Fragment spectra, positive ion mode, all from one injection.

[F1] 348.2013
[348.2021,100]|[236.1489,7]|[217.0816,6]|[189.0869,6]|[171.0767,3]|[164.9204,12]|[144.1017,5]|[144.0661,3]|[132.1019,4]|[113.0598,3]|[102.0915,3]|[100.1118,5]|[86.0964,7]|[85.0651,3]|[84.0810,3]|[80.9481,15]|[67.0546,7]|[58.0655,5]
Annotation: Ion formula probably C16H30NO7+. This spectrum alone may not be enough to confirm it. RT = 57 s.
Annotated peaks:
  67.0546: C5H7+
  85.0651: C5H9O+
  113.0598: C6H9O2+
  236.1489: C10H22NO5+
  348.2021: C16H30NO7+ (precursor)

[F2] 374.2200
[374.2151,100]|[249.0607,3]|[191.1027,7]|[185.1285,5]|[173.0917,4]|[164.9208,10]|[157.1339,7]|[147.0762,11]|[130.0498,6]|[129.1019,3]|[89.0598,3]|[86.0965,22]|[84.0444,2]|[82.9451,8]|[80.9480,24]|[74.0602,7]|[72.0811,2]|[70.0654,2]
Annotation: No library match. Formula: undetermined. By mass alone: 173.0917 C7H13N2O3+, 157.1339 C8H17N2O+, 147.0762 C5H11N2O3+, 130.0498 C5H8NO3+, 89.0598 C4H9O2+, 86.0965 C5H12N+, 84.0444 C4H6NO+, 74.0602 C3H8NO+, 72.0811 C4H10N+, 70.0654 C4H8N+. Commonly read as 86.0965 (leucine or isoleucine immonium), though other structures fit. RT = 58 s

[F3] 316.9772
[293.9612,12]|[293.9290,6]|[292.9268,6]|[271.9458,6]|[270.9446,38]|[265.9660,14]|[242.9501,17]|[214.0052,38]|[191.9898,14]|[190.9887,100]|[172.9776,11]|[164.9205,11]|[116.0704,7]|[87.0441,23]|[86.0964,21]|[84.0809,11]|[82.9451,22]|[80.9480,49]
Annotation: Likely inorganic or metal-containing ion. RT = 58 s

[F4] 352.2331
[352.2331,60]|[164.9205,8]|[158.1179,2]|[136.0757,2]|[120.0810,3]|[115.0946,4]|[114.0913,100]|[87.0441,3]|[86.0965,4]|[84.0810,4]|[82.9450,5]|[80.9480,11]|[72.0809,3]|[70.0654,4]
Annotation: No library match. Candidate ion formulas, none certain: C16H34NO7+ 0.59. By mass alone: 114.0913 C6H12NO+. RT = 61 s

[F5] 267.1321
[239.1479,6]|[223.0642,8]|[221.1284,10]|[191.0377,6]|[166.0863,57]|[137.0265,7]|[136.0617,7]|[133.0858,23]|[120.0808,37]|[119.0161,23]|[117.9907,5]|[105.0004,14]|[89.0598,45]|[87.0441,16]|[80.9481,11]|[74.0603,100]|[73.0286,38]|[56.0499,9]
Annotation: [M+H]+ of C13H18N2O4; probably H-Thr-Phe-OH, CC(O)C(N)C(=O)NC(Cc1ccccc1)C(=O)O or a near isomer. RT = 62 s.
Possible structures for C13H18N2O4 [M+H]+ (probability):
  H-Thr-Phe-OH, CC(O)C(N)C(=O)NC(Cc1ccccc1)C(=O)O, p=84%
  none of these, p=16%
Annotated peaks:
  56.0499: C3H6N+
  73.0286: C3H5O2+
  74.0603: C3H8NO+
  87.0441: C4H7O2+
  89.0598: C4H9O2+
  120.0808: C8H10N+
  166.0863: C9H12NO2+
  221.1284: C12H17N2O2+

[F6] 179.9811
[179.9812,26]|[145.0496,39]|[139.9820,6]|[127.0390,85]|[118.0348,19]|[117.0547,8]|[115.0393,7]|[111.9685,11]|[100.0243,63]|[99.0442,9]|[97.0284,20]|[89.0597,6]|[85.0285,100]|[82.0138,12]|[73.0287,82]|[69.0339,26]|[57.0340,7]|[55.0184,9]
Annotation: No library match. Formula: undetermined. Precursor loses SO3 to 100.0243. RT = 63 s

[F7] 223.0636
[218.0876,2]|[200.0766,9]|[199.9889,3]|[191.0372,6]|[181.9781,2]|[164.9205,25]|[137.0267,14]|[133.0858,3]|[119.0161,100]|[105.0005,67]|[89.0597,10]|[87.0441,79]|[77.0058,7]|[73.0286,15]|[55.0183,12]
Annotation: [M+H]+ of C8H14O5S; best candidate, uncertain: methyl 3-(3-methoxy-3-oxopropyl)sulfinylpropanoate, COC(=O)CCS(=O)CCC(=O)OC. RT = 63 s.
Possible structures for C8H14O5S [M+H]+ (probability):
  methyl 3-(3-methoxy-3-oxopropyl)sulfinylpropanoate, COC(=O)CCS(=O)CCC(=O)OC, p=52%
  none of these, p=48%
Annotated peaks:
  55.0183: C3H3O+
  73.0286: C3H5O2+
  77.0058: C2H5OS+
  87.0441: C4H7O2+
  89.0597: C4H9O2+
  105.0005: C3H5O2S+
  119.0161: C4H7O2S+
  137.0267: C4H9O3S+
  191.0372: C7H11O4S+

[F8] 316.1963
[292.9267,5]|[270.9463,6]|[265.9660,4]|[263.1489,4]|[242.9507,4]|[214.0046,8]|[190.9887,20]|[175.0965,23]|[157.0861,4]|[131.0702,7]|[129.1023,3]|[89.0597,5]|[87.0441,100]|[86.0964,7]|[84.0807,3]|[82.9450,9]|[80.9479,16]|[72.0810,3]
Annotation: Ion formula probably C12H30NO8+. This ion alone may not settle the call. RT = 65 s.
Annotated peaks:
  86.0964: C5H12N+
  87.0441: C4H7O2+
  89.0597: C4H9O2+
  131.0702: C6H11O3+

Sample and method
Source given for the study: environmental samples
Acquired on: Q Exactive
Preparation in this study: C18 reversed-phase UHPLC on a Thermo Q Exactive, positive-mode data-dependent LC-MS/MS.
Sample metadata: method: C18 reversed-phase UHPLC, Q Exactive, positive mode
Dataset: EMP 500 Metabolomics
Keywords: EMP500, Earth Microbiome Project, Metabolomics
